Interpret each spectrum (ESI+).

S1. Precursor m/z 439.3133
'81.070','6821' <C6H9+>; '93.070','3950' <C7H9+>; '95.086','10000' <C7H11+>; '105.070','5220' <C8H9+>; '107.085','7314' <C8H11+>; '109.101','6401' <C8H13+>;
'119.085','6279' <C9H11+>; '121.101','6489' <C9H13+>; '131.085','2629' <C10H11+>; '133.101','5474' <C10H13+>; '135.117','3230' <C10H15+>; '145.101','5791' <C11H13+>;
'147.117','6343' <C11H15+>; '149.132','4141' <C11H17+>; '157.102','2135' <C12H13+>; '159.117','6519' <C12H15+>; '161.133','8193' <C12H17+>; '163.148','3264' <C12H19+>;
'165.127','2947' <C11H17O+>; '173.133','6172' <C13H17+>; '175.148','4558' <C13H19+>; '177.164','1996' <C13H21+>; '179.143','1897' <C12H19O+>; '187.148','4512' <C14H19+>;
'189.164','2866' <C14H21+>; '191.143','3975' <C13H19O+>; '199.148','2020' <C15H19+>; '201.164','5596' <C15H21+>; '203.179','2839' <C15H23+>; '205.158','1919' <C14H21O+>;
'213.164','2081' <C16H21+>; '215.180','4880' <C16H23+>; '227.180','1783' <C17H23+>; '245.190','6084' <C17H25O+>; '411.326','2168'; '439.317','3230' <precursor>
Best ion formula, uncertain: C24H43N2O5+. This spectrum alone may not be enough to confirm it. Retention 4.0 min.

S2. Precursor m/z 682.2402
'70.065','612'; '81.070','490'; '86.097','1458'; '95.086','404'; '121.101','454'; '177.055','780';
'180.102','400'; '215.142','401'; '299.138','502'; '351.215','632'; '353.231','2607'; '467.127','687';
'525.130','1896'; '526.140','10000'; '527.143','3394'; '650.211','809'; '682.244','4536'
Low-mass fragments fit 86.097 C5H12N+, 70.065 C4H8N+. Retention 4.1 min.

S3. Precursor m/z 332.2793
'56.965','2292'; '67.055','3799' <C5H7+>; '69.070','3074' <C5H9+>; '81.070','8125' <C6H9+>; '83.085','1753' <C6H11+>; '93.070','3923' <C7H9+>;
'95.086','10000' <C7H11+>; '105.070','4392' <C8H9+>; '107.085','6196' <C8H11+>; '109.101','6416' <C8H13+>; '119.086','3586' <C9H11+>; '121.101','4924' <C9H13+>;
'123.117','2871' <C9H15+>; '131.085','2352' <C10H11+>; '133.101','4834' <C10H13+>; '135.080','1973' <C9H11O+>; '135.117','3406' <C10H15+>; '145.101','2932' <C11H13+>;
'147.117','3943' <C11H15+>; '149.133','3167' <C11H17+>; '159.117','2412' <C12H15+>; '161.134','1464' <C12H17+>; '167.070','3320'; '171.117','2040' <C13H15+>;
'173.132','2222' <C13H17+>; '203.106','2477'; '241.195','2712'; '251.201','2362' <C16H27O2+>; '258.136','2571'; '269.189','2274';
'271.127','4646'; '279.231','6304' <C18H31O2+>; '280.132','2678'; '285.184','2588'; '287.199','8267'; '315.195','5815'
A weak lead: FA 18:1;O2, C18H34O4, [M+NH4]+. Retention 4.1 min.

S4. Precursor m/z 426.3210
'81.070','670' <C6H9+>; '93.070','406' <C7H9+>; '95.086','678' <C7H11+>; '105.070','766' <C8H9+>; '107.085','715' <C8H11+>; '109.101','502' <C8H13+>;
'119.086','663' <C9H11+>; '121.101','557' <C9H13+>; '131.085','402' <C10H11+>; '133.101','884' <C10H13+>; '135.117','522' <C10H15+>; '145.101','789' <C11H13+>;
'147.117','818' <C11H15+>; '149.132','417' <C11H17+>; '159.117','1844' <C12H15+>; '161.132','867' <C12H17+>; '173.133','679' <C13H17+>; '175.148','453' <C13H19+>;
'185.132','453' <C14H17+>; '199.148','601' <C15H19+>; '213.164','667' <C16H21+>; '319.241','495'; '337.252','1135' <C24H33O+>; '355.263','10000' <C24H35O2+>;
'356.266','3108'; '373.274','4363' <C24H37O3+>; '374.277','1301'; '391.284','478' <C24H39O4+>
Likely Muricholic acid, CC(CCC(=O)O)C1CCC2C3C(O)C(O)C4CC(O)CCC4(C)C3CCC12C (C24H40O5, [M+NH4]+). Class: Steroids and steroid derivatives. Retention 4.1 min.
Candidates for C24H40O5 [M+NH4]+, with the chance of each: Muricholic acid, CC(CCC(=O)O)C1CCC2C3C(O)C(O)C4CC(O)CCC4(C)C3CCC12C 73%; CC(CCC(=O)O)C1CCC2C3C(O)CC4CC(O)CCC4(C)C3C(O)CC12C 5%; something else 22%

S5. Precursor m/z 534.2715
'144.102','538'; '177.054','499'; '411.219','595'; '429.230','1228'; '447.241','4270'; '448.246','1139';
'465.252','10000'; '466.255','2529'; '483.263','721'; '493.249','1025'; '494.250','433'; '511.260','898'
Tentative formulas, best first: C25H44NO9S+, score 0.17. Retention 4.1 min.

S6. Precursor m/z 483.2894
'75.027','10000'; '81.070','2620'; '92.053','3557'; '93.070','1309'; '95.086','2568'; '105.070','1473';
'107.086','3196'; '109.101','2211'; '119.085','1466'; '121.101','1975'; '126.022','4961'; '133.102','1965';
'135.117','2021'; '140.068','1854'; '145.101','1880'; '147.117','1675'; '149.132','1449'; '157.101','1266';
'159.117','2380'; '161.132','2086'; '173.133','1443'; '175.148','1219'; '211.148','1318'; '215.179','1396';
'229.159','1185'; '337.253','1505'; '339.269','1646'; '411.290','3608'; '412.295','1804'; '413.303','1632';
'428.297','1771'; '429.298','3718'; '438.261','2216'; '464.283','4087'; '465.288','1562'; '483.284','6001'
Low-mass fragments fit 173.133 C13H17+, 161.132 C12H17+, 159.117 C12H15+, 157.101 C12H13+, 149.132 C11H17+, 147.117 C11H15+, 145.101 C11H13+, 135.117 C10H15+, 133.102 C10H13+, 121.101 C9H13+, 119.085 C9H11+, 109.101 C8H13+, 107.086 C8H11+, 105.070 C8H9+, 95.086 C7H11+, 93.070 C7H9+, 81.070 C6H9+. Retention 4.1 min.

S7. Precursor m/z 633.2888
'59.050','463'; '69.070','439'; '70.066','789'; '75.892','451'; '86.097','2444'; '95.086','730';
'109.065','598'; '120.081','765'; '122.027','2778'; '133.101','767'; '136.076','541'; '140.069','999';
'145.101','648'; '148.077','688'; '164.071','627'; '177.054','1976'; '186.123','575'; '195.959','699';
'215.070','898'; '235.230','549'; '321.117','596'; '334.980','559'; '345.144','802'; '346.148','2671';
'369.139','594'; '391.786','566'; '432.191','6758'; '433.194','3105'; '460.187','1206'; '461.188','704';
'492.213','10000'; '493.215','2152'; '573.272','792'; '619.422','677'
Low-mass fragments fit 145.101 C11H13+, 133.101 C10H13+, 120.081 C8H10N+, 95.086 C7H11+, 86.097 C5H12N+, 70.066 C4H8N+. Commonly read as 86.097 (leucine or isoleucine immonium), though other structures fit. Retention 4.1 min.

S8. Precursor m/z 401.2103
'57.070','498' <C4H9+>; '70.029','424' <C3H4NO+>; '71.086','701' <C5H11+>; '76.022','898' <C2H6NS+>; '81.070','981' <C6H9+>; '95.086','765' <C7H11+>;
'116.017','674' <C4H6NOS+>; '139.021','739' <C7H7OS+>; '144.011','429' <C5H6NO2S+>; '145.061','1841' <C5H9N2O3+>; '154.032','877' <C7H8NOS+>; '155.143','1488' <C10H19O+>;
'162.022','1573' <C5H8NO3S+>; '179.048','1964'; '222.185','9492' <C14H24NO+>; '223.169','922' <C14H23O2+>; '223.189','1230'; '239.146','823' <C14H23OS+>;
'240.196','477' <C14H26NO2+>; '246.185','537' <C16H24NO+>; '262.180','1267' <C16H24NO2+>; '280.173','5200' <C16H26NOS+>; '281.176','1049'; '308.167','10000' <C17H26NO2S+>;
'309.171','2280'; '315.173','523' <C15H27N2O3S+>; '383.198','423' <C19H31N2O4S+>
Ion C19H33N2O5S+, likely [M+H]+ of C19H32N2O5S; structure open. Class: Carboxylic acids and derivatives. Retention 4.1 min.

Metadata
Sample origin: Mus musculus
Mass spectrometer: Q Exactive
Study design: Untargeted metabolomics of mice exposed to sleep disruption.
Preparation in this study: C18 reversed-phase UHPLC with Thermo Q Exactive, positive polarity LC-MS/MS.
Treatment: sleep disruption (group not specified)
Strain: C57BL/6N
Method: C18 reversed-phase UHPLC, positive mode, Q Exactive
Title: ONR MouseStudy
MassIVE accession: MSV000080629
